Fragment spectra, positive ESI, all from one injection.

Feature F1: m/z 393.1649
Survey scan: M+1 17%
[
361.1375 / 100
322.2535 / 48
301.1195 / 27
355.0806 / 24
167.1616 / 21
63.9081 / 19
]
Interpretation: Tentative composition C19H25N2O7+. This scan alone may not settle the call. Observed at 82 s. Energy setting: 50.

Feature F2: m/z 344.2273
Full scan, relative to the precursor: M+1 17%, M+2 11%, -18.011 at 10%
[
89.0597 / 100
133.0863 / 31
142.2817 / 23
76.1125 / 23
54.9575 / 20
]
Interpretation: [M+NH4]+ of C14H30O8, probably heptaethylene glycol, OCCOCCOCCOCCOCCOCCOCCO. (p = 0.90). Observed at 82 s. Energy setting: 50.
Candidates for C14H30O8 [M+NH4]+, with the chance of each: 90% heptaethylene glycol, OCCOCCOCCOCCOCCOCCOCCO | 10% none of these
Peaks: 133.0863: C6H13O3+ from *CCOCCOCCO | 89.0597: C4H9O2+ from *CCOCCO

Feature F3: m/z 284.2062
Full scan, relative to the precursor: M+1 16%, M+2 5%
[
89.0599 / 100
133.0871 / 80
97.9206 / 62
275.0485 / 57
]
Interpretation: Tentative composition C12H30NO6+. This scan alone may not settle the call. Observed at 82 s. Energy setting: 50.

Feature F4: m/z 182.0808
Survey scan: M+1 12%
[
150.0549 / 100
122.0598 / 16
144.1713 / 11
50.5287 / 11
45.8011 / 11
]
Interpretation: C9H12NO3+; most likely C9H11NO3 as [M+H]+. No structure assigned. (p = 0.70). Observed at 82 s. Energy setting: 50.
Candidates for C9H11NO3 [M+H]+, with the chance of each: 6% methyl 4-amino-2-methoxybenzoate, COC(=O)c1ccc(N)cc1OC | 5% methyl N-(3-methoxyphenyl)carbamate, COC(=O)Nc1cccc(OC)c1 | 4% methyl 5-amino-2-methoxybenzoate, COC(=O)c1cc(N)ccc1OC | 85% none of these
Peaks: 150.0549: C8H8NO2+ loss of CH4O | 122.0598: C7H8NO+ loss of C2H4O2

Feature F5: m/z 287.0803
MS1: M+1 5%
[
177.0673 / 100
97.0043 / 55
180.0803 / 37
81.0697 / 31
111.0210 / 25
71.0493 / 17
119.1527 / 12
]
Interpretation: Tentative composition C9H21O6P2+. (p = 0.70). Observed at 82 s. Energy setting: 50.
Candidates for C9H20O6P2 [M+H]+, with the chance of each: 37% CCC1(COP(C)(=O)OC)COP(C)(=O)OC1 | 63% none of these
Peaks: 177.0673: C7H14O3P+ | 111.0210: C2H8O3P+ | 97.0043: CH6O3P+ | 81.0697: C6H9+ | 71.0493: C4H7O+

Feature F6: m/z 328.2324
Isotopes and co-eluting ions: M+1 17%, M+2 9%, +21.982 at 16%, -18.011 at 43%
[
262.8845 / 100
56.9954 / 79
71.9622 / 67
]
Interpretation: The ion is C14H34NO7+. This scan alone may not settle the call. Some main peaks are unassigned, so the spectrum may be mixed. Observed at 83 s. Energy setting: 50.

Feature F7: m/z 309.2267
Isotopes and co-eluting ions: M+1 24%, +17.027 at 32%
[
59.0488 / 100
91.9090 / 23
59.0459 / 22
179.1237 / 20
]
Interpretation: [M+H]+ of C15H32O6; best candidate, uncertain: PPG (5), CC(O)COC(C)COC(C)COC(C)COC(C)CO. This scan alone may not settle the call. (p = 0.68). Observed at 83 s. Energy setting: 50.
Candidates for C15H32O6 [M+H]+, with the chance of each: 68% PPG (5), CC(O)COC(C)COC(C)COC(C)COC(C)CO | 10% CC(O)COC(C)COCC(C)OCC(C)OCC(C)O | 22% none of these
Peaks: 59.0488: C3H7O+

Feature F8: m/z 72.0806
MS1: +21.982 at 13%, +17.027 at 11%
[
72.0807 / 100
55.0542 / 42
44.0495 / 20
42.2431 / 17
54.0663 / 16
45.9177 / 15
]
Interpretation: C4H10N+; most likely C4H9N as [M+H]+. No structure assigned. (p = 0.82). Observed at 83 s. Energy setting: 50.
Peaks: 72.0807: precursor | 55.0542: C4H7+ loss of NH3 | 44.0495: C2H6N+ loss of C2H4

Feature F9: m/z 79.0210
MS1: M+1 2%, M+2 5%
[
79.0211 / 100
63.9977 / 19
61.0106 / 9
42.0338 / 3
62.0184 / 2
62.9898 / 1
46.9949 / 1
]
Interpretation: [M+H]+ of C2H6OS, probably Dimethyl sulfoxide, C[S+](C)[O-]. (p = 0.77). Observed at 83 s. Energy setting: 50.
Candidates for C2H6OS [M+H]+, with the chance of each: 77% Dimethyl sulfoxide, C[S+](C)[O-] | 23% none of these
Peaks: 79.0211: precursor | 61.0106: C2H5S+ loss of H2O

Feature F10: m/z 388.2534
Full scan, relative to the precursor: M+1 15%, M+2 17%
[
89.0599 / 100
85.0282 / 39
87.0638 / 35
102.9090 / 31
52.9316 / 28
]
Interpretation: [M+NH4]+ of C16H34O9, probably Octaethylene glycol, OCCOCCOCCOCCOCCOCCOCCOCCO. (p = 0.81). Observed at 83 s. Energy setting: 50.
Candidates for C16H34O9 [M+NH4]+, with the chance of each: 81% Octaethylene glycol, OCCOCCOCCOCCOCCOCCOCCOCCO | 19% none of these
Peaks: 89.0599: C4H9O2+ from *CCOCCO | 85.0282: C4H5O2+

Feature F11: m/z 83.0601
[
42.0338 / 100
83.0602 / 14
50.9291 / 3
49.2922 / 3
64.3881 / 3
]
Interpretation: The ion is C4H7N2+. This scan alone may not settle the call. (p = 0.97). Observed at 83 s. Energy setting: 50.
Peaks: 83.0602: precursor | 42.0338: C2H4N+ loss of C2H3N

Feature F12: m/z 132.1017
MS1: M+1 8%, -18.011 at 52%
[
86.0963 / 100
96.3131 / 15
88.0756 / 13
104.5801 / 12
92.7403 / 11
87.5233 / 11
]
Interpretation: C6H14NO2+; most likely C6H13NO2 as [M+H]+. No structure assigned. This scan alone may not settle the call. (p = 0.84). Observed at 84 s. Energy setting: 50.
Candidates for C6H13NO2 [M+H]+, with the chance of each: 13% Isoleucine, CCC(C)C(N)C(=O)O | 4% Leucine, CC(C)CC(N)C(=O)O | 83% none of these
Peaks: 88.0756: C4H10NO+ loss of C2H4O | 86.0963: C5H12N+ loss of CH2O2

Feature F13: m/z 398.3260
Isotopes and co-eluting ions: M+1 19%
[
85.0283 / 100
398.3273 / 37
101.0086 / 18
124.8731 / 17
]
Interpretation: Tentative composition C23H44NO4+. (p = 0.81). Observed at 84 s. Energy setting: 50.
Peaks: 398.3273: precursor | 85.0283: C4H5O2+

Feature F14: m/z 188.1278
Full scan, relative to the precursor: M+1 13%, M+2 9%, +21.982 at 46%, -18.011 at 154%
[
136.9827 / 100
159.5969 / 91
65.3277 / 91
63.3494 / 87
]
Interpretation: Tentative composition C9H18NO3+. This scan alone may not settle the call. Some main peaks are unassigned, so the spectrum may be mixed. Observed at 84 s. Energy setting: 50.

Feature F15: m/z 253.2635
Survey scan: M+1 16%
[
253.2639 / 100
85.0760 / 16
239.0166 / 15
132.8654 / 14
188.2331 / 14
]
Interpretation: The ion is C16H33N2+. This scan alone may not settle the call. Observed at 85 s. Energy setting: 50.

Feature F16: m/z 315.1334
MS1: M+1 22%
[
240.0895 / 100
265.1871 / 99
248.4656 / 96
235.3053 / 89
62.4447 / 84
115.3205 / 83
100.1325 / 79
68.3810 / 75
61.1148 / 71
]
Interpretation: Tentative composition C17H19N2O4+. Some main peaks are unassigned, so the spectrum may be mixed. Observed at 85 s. Energy setting: 50.

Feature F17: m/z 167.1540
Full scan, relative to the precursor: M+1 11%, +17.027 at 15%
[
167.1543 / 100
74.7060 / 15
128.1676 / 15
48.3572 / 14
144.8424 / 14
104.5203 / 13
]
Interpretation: The ion is C10H19N2+. This scan alone may not settle the call. Observed at 85 s. Energy setting: 50.

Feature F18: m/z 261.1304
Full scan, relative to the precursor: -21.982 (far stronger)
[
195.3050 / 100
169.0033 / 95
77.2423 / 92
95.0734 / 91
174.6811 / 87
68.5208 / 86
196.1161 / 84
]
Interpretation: Tentative composition C10H22NaO6+. Another ion of the same compound would help confirm this. Some main peaks are unassigned, so the spectrum may be mixed. Observed at 85 s. Energy setting: 50.

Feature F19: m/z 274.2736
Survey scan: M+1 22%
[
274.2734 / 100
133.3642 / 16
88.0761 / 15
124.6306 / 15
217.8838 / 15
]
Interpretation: The ion is C16H36NO2+. This scan alone may not settle the call. Observed at 85 s. Energy setting: 50.

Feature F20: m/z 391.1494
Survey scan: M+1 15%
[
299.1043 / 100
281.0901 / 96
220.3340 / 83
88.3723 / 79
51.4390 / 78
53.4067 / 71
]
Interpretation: Tentative composition C19H23N2O7+. This scan alone may not settle the call. Some main peaks are unassigned, so the spectrum may be mixed. Observed at 85 s. Energy setting: 50.

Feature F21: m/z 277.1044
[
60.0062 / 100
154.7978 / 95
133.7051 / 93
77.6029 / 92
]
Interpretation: The ion is C10H22KO6+. Another ion of the same compound would help confirm this. Some main peaks are unassigned, so the spectrum may be mixed. Observed at 86 s. Energy setting: 50.

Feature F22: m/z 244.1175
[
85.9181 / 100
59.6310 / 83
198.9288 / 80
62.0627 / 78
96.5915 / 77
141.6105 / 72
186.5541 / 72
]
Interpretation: Tentative composition C11H18NO5+. Some main peaks are unassigned, so the spectrum may be mixed. The spectrum may be mixed. Observed at 86 s. Energy setting: 50.

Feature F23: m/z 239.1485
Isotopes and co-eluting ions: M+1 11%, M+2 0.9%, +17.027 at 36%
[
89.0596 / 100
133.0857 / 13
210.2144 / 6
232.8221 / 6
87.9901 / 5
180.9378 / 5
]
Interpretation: [M+H]+ of C10H22O6, probably pentaethylene glycol, OCCOCCOCCOCCOCCO. (p = 0.86). Observed at 86 s. Energy setting: 50.
Candidates for C10H22O6 [M+H]+, with the chance of each: 86% pentaethylene glycol, OCCOCCOCCOCCOCCO | 14% none of these
Peaks: 133.0857: C6H13O3+ from *CCOCCOCCO | 89.0596: C4H9O2+ from *CCOCCO

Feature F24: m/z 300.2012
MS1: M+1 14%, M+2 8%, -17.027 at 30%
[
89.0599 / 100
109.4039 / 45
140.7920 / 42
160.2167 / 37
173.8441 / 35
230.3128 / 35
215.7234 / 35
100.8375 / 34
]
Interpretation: The ion is C12H30NO7+. This scan alone may not settle the call. Some main peaks are unassigned, so the spectrum may be mixed. Observed at 86 s. Energy setting: 50.

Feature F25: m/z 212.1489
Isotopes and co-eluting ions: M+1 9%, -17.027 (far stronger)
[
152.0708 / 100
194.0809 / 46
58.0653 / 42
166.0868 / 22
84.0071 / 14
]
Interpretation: Tentative composition C8H22NO5+. This scan alone may not settle the call. Some main peaks are unassigned, so the spectrum may be mixed. Observed at 86 s. Energy setting: 50.

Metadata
MS platform: Thermo Orbitrap Exploris 240
Run type: pooled QC
Run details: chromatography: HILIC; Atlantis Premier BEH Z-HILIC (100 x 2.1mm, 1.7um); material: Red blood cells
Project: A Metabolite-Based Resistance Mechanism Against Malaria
